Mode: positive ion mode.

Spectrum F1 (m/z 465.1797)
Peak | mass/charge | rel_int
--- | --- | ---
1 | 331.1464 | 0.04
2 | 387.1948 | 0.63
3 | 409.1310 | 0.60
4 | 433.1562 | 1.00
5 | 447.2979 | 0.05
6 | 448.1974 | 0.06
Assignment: Ranked ion formulas (unconfirmed): C22H35KO6P+ (65% of fragment height). Retention time: 8.0 min.

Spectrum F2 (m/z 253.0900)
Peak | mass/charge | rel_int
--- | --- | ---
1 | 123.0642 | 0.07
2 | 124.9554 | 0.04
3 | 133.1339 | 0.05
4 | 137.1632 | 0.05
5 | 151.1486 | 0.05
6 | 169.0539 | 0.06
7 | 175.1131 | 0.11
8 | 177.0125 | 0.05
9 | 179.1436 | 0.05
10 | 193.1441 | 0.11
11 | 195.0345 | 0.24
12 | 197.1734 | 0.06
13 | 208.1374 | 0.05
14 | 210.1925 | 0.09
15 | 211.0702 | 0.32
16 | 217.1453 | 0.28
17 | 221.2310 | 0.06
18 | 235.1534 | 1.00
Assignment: Unknown. Retention time: 7.7 min.

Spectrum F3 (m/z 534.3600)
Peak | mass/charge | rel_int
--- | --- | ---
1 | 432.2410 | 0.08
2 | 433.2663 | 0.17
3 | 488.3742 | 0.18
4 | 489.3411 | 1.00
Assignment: Precursor loses CH3NO to 489.3411. Ranked ion formulas (unconfirmed): C31H52NO4S+ (77% of fragment height). Retention time: 10.3 min.

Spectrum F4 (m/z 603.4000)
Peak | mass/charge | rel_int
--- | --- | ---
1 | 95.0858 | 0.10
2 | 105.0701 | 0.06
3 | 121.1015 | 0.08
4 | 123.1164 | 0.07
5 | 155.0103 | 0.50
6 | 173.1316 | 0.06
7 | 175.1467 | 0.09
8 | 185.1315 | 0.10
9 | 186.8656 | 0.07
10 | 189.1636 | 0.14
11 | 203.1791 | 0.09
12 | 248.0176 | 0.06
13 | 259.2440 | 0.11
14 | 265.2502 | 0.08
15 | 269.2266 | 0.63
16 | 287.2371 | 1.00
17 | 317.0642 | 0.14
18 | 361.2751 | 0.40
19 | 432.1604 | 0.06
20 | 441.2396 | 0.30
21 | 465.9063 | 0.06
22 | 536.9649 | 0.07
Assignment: By mass alone: 123.1164 C9H15+, 121.1015 C9H13+, 105.0701 C8H9+, 95.0858 C7H11+. Retention time: 10.0 min.

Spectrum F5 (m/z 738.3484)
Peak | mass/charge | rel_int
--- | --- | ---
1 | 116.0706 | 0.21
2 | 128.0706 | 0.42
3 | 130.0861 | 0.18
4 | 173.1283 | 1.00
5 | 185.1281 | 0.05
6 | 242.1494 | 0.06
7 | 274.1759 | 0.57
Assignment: By mass alone: 128.0706 C6H10NO2+, 116.0706 C5H10NO2+. Retention time: 9.6 min.

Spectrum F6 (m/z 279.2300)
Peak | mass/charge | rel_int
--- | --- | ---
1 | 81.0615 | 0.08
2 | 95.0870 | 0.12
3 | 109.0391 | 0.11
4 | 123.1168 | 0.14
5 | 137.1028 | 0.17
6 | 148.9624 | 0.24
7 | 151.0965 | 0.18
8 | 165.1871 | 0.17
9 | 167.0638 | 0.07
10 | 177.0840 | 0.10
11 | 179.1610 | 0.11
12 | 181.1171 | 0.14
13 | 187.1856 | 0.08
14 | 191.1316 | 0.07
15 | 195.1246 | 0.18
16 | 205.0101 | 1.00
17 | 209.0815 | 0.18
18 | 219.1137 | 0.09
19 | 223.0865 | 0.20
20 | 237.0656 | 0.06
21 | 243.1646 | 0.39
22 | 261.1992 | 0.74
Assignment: The ion is C18H31O2+. This scan alone may not settle the call. Much of the strong signal is not assigned to this ion. Retention time: 10.8 min.

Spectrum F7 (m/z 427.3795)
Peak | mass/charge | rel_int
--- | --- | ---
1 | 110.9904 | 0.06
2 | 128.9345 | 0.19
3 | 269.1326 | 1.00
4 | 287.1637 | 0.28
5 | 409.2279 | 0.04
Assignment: The ion is C26H51O4+. This scan alone may not settle the call. Much of the strong signal is not assigned to this ion. Retention time: 7.8 min.

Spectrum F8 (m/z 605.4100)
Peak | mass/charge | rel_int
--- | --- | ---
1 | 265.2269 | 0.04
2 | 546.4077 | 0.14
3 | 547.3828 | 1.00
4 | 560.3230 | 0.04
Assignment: Ranked ion formulas (unconfirmed): C41H53N2O2+ (68% of fragment height). Retention time: 10.4 min.

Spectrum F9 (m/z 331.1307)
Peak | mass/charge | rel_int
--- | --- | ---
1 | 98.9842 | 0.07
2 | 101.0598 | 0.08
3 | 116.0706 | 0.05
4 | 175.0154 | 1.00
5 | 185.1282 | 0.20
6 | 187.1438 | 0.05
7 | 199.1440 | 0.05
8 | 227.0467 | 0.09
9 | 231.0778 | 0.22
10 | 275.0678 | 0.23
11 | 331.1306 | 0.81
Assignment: Precursor loses C4H8 to 275.0678. By mass alone: 116.0706 C5H10NO2+, 101.0598 C5H9O2+. Retention time: 9.1 min.

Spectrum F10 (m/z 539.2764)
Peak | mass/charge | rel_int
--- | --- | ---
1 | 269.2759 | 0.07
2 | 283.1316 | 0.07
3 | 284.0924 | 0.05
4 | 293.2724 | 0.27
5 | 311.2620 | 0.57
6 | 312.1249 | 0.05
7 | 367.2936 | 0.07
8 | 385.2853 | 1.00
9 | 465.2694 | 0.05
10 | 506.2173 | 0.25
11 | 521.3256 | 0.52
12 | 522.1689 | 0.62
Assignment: Best ion formula, uncertain: C28H44O8P+. Another ion of the same compound would help confirm this. Retention time: 11.8 min.

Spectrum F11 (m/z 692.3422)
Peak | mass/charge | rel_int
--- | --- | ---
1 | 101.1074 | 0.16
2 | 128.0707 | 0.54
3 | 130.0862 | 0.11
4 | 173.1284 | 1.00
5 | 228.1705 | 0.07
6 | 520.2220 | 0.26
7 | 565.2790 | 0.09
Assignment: By mass alone: 130.0862 C6H12NO2+, 128.0707 C6H10NO2+, 101.1074 C5H13N2+. Retention time: 8.3 min.

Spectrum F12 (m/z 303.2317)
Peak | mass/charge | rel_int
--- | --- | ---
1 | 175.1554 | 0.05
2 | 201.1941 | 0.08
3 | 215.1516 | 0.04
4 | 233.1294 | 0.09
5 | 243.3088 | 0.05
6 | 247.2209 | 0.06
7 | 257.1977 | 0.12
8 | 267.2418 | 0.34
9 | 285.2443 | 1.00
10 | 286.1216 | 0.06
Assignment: Best ion formula, uncertain: C20H31O2+. This scan alone may not settle the call. Much of the strong signal is not assigned to this ion. Retention time: 11.7 min.

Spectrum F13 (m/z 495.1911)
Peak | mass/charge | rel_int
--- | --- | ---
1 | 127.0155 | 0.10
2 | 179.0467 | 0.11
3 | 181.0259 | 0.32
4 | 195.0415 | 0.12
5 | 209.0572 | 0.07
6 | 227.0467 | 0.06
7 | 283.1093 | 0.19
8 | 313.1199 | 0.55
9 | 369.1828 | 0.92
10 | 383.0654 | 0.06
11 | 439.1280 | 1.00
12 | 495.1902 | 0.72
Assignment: Precursor loses C4H8 to 439.1280. Ranked ion formulas (unconfirmed): C21H37O9P2+ (98% of fragment height). Retention time: 8.3 min.

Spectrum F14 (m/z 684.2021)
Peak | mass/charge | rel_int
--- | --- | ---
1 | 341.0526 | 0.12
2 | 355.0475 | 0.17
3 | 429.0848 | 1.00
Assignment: Reads as siloxane background ion. This scan alone may not settle the call. Confidence 0.93. Retention time: 9.9 min.

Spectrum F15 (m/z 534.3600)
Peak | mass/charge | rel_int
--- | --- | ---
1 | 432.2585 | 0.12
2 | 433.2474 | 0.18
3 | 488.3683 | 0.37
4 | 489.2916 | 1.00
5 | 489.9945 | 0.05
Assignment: Ranked ion formulas (unconfirmed): C31H52NO4S+ (64% of fragment height). Retention time: 11.4 min.

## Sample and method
Sample origin: Mus musculus
MS platform: LTQ Orbitrap Velos
Sample: material: lung; method: lipidomics LC-MS/MS positive mode, LTQ Orbitrap Velos; time: 4 days
Data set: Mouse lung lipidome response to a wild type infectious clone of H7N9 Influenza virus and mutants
